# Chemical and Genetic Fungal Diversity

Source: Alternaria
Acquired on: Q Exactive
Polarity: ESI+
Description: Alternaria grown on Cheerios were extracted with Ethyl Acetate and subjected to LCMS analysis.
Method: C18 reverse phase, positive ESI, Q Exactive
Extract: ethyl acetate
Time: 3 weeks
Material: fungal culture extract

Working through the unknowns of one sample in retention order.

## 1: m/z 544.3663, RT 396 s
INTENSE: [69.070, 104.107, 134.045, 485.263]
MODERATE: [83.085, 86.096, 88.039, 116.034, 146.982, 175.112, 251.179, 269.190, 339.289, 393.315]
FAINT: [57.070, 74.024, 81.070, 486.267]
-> Small ions: 116.034 C4H6NO3+, 104.107 C5H14NO+, 88.039 C3H6NO2+, 86.096 C5H12N+, 83.085 C6H11+, 81.070 C6H9+, 74.024 C2H4NO2+, 69.070 C5H9+, 57.070 C4H9+.

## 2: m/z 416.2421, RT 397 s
INTENSE: [81.070 [C6H9+], 97.065 [C6H9O+], 109.065 [C7H9O+], 159.117 [C12H15+], 188.055 [C7H10NO5+], 271.206 [C19H27O+ (loss of C5H7NO4)], 273.218, 274.186, 275.189 [C17H25NO2+•], 385.198, 416.239 [C24H34NO5+ (precursor)]]
MODERATE: [58.065 [C3H8N+], 119.085 [C9H11+], 161.133 [C12H17+], 173.133 [C13H17+], 255.208, 272.209, 273.183]
-> Best ion formula, uncertain: C24H34NO5+.

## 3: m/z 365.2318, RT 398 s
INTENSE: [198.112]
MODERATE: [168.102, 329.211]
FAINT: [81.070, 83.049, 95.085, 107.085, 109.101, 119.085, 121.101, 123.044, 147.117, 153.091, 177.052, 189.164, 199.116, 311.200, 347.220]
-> Likely formula C21H32O5 ([M+H]+, ion C21H33O5+). Much of the strong signal is not assigned to this ion.

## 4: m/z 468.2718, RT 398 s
INTENSE: [468.272 [C26H39NNaO5+ (precursor)]]
MODERATE: [313.273]
FAINT: [57.070 [C4H9+], 67.054 [C5H7+], 69.070 [C5H9+], 71.086 [C5H11+], 81.070 [C6H9+], 83.085 [C6H11+], 85.101 [C6H13+], 95.086 [C7H11+], 98.984, 107.086 [C8H11+], 109.101 [C8H13+], 155.010, 178.086 [C10H12NO2+], 280.191 [C16H26NO3+ (loss of C10H13NaO2)], 314.277, 450.265]
-> Likely formula C26H39NO5 ([M+Na]+, ion C26H39NNaO5+). This scan alone may not settle the call.

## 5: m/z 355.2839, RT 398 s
INTENSE: [95.085 [C7H11+], 253.195 [C19H25+ (loss of C2H14O4)], 263.237 [C18H31O+ (loss of C3H8O3)], 271.206 [C19H27O+ (loss of C2H12O3)]]
MODERATE: [67.054 [C5H7+], 69.070 [C5H9+], 81.070 [C6H9+], 83.085 [C6H11+], 107.085 [C8H11+], 109.101 [C8H13+], 121.101, 123.117 [C9H15+], 133.101, 147.117 [C11H15+], 157.101 [C12H13+ (loss of C9H26O4)], 245.226 [C18H29+ (loss of C3H10O4)], 315.193, 337.274 [C21H37O3+ (loss of H2O)]]
-> Likely formula C21H38O4 ([M+H]+, ion C21H39O4+).

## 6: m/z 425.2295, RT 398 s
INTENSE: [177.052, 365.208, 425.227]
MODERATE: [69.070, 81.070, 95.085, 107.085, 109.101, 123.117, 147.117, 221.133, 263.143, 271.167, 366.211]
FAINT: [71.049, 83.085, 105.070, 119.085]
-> Tentative formulas, best first: C24H34NaO5+, score 0.10. Neutral losses: C2H4O2 to 365.208. Small ions: 147.117 C11H15+, 123.117 C9H15+, 119.085 C9H11+, 109.101 C8H13+, 107.085 C8H11+, 105.070 C8H9+, 95.085 C7H11+, 83.085 C6H11+, 81.070 C6H9+, 71.049 C4H7O+, 69.070 C5H9+.

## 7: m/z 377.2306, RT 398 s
INTENSE: [377.230 [C20H34NaO5+ (precursor)]]
MODERATE: [189.164 [C14H21+ (loss of C6H13NaO5)], 337.205]
FAINT: [69.070 [C5H9+], 81.070 [C6H9+], 95.085 [C7H11+], 105.070 [C8H9+], 107.085 [C8H11+], 109.101 [C8H13+], 119.086 [C9H11+], 133.101, 145.101 [C11H13+], 147.117 [C11H15+], 157.101 [C12H13+], 159.117 [C12H15+], 173.132 [C13H17+], 187.148 [C14H19+ (loss of C6H15NaO5)], 279.156 [C14H24NaO4+ (loss of C6H10O)]]
-> Likely formula C20H34O5 ([M+Na]+, ion C20H34NaO5+). This scan alone may not settle the call.

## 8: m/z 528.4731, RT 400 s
INTENSE: [200.164 [C11H22NO2+], 528.473 [C30H62N3O4+ (precursor)]]
FAINT: [72.081, 86.060, 98.060, 182.154 [C11H20NO+], 186.149, 201.168, 312.289 [C19H38NO2+], 315.192, 332.143]
-> Best ion formula, uncertain: C30H62N3O4+.

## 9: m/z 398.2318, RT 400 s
INTENSE: [152.034 [C7H6NO3+], 188.055]
MODERATE: [68.997 [C3HO2+], 84.044 [C4H6NO+], 102.055 [C4H8NO2+], 159.117 [C12H15+], 170.045 [C7H8NO4+], 173.132 [C13H17+], 201.164 [C15H21+ (loss of C9H11NO4)], 227.179 [C17H23+ (loss of C7H9NO4)], 229.195 [C17H25+ (loss of C7H7NO4)], 398.232 [C24H32NO4+ (precursor)]]
FAINT: [56.050 [C3H6N+], 105.070 [C8H9+], 126.018 [C5H4NO3+], 145.101 [C11H13+], 330.170 [C19H24NO4+ (loss of C5H8)], 380.221 [C24H30NO3+ (loss of H2O)]]
-> Likely formula C24H31NO4 ([M+H]+, ion C24H32NO4+). Class: Pyrrolines.
Chance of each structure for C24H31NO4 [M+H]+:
Altercrasin E, CC=CC1C=C2C=CC3CC(C)CCC3C2(C)C(=O)C12C(=O)NC(C(C)O)C2=O: 15%
CC=CC=CC1C=CC2CC(C)C=CC2C1(C)C(O)=C1C(=O)NC(C(C)O)C1=O (in silico): 10%
not listed: 75%

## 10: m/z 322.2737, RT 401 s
INTENSE: [62.060 [C2H8NO+]]
MODERATE: [81.070 [C6H9+], 95.085 [C7H11+], 322.274 [C20H36NO2+ (precursor)]]
FAINT: [67.054 [C5H7+], 69.070, 83.085, 93.070 [C7H9+], 97.101, 107.085 [C8H11+], 109.101 [C8H13+], 121.101, 135.117 [C10H15+ (loss of C10H21NO2)], 149.132, 163.148, 177.164 [C13H21+ (loss of C7H15NO2)], 243.211 [C18H27+ (loss of C2H9NO2)], 261.221 [C18H29O+ (loss of C2H7NO)]]
-> Tentatively the lipid NAE 18:3 (C20H35NO2, [M+H]+).

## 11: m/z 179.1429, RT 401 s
INTENSE: [81.070 [C6H9+ (loss of C6H10O)], 95.085 [C7H11+ (loss of C5H8O)], 120.044, 179.143 [C12H19O+ (precursor)]]
MODERATE: [67.054 [C5H7+ (loss of C7H12O)], 79.054 [C6H7+ (loss of C6H12O)], 83.049 [C5H7O+ (loss of C7H12)], 83.085 [C6H11+ (loss of C6H8O)], 91.054 [C7H7+ (loss of C5H12O)], 93.070 [C7H9+ (loss of C5H10O)], 97.065 [C6H9O+ (loss of C6H10)], 105.070 [C8H9+ (loss of C4H10O)], 119.085 [C9H11+ (loss of C3H8O)], 124.039, 133.101, 138.055, 138.091, 161.132 [C12H17+ (loss of H2O)]]
-> Ion formula C12H19O+; adduct and structure open.

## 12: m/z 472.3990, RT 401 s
INTENSE: [60.045 [C2H6NO+], 216.159 [C11H22NO3+], 472.399 [C27H54NO5+ (precursor)]]
MODERATE: [198.149 [C11H20NO2+], 282.279 [C18H36NO+ (loss of C9H18O4)], 300.289 [C18H38NO2+ (loss of C9H16O3)]]
FAINT: [69.070 [C5H9+], 74.060 [C3H8NO+], 81.070 [C6H9+], 83.085 [C6H11+], 95.085 [C7H11+], 109.101 [C8H13+], 217.163, 264.269 [C18H34N+], 270.279 [C17H36NO+], 283.282, 301.293, 454.389 [C27H52NO4+ (loss of H2O)]]
-> Tentatively the lipid Cer 27:1;O4 (C27H53NO5, [M+H]+).

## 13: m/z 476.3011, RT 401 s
INTENSE: [191.106 [C12H15O2+ (*C(C)(C)c1ccc(OCC2CO2)cc1)]]
MODERATE: [135.080 [C9H11O+], 173.096 [C12H13O+]]
FAINT: [161.096, 192.110, 309.206 [C18H29O4+ (*C(C)(C)c1ccc(OCC(O)COCCOCCCC)cc1)], 323.164]
-> Likely CCCCOCCOCC(O)COc1ccc(C(C)(C)c2ccc(OCC3CO3)cc2)cc1 (C27H38O6, [M+NH4]+). Class: Benzene and substituted derivatives.
Chance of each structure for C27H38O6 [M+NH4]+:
CCCCOCCOCC(O)COc1ccc(C(C)(C)c2ccc(OCC3CO3)cc2)cc1: 78%
not listed: 22%

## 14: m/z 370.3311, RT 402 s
INTENSE: [60.045 [C2H6NO+], 370.331 [C22H44NO3+ (precursor)]]
MODERATE: [57.070 [C4H9+], 81.070 [C6H9+], 88.076 [C4H10NO+], 95.085 [C7H11+], 101.060 [C5H9O2+], 106.050 [C3H8NO3+], 109.101 [C8H13+], 111.044 [C6H7O2+], 116.107 [C6H14NO+], 129.054 [C6H9O3+], 147.065, 173.132 [C13H17+ (loss of C9H27NO3)], 280.263 [C18H34NO+ (loss of C4H10O2)], 298.274 [C18H36NO2+ (loss of C4H8O)], 308.294 [C20H38NO+ (loss of C2H6O2)], 354.336]
-> Probably Cer 22:1;O2, C22H43NO3, as [M+H]+.

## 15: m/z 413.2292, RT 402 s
INTENSE: [273.182 [C16H26NaO2+ (loss of C7H8O3)], 413.229 [C23H34NaO5+ (precursor)]]
MODERATE: [163.036 [C7H8NaO3+], 253.195 [C19H25+ (loss of C4H9NaO5)], 271.205 [C19H27O+ (loss of C4H7NaO4)]]
FAINT: [85.065 [C5H9O+], 107.085, 109.101, 121.101, 147.117 [C11H15+], 157.101 [C12H13+], 159.117 [C12H15+], 214.107, 254.199, 270.193, 272.209, 274.185, 395.294]
-> Likely formula C23H34O5 ([M+Na]+, ion C23H34NaO5+).
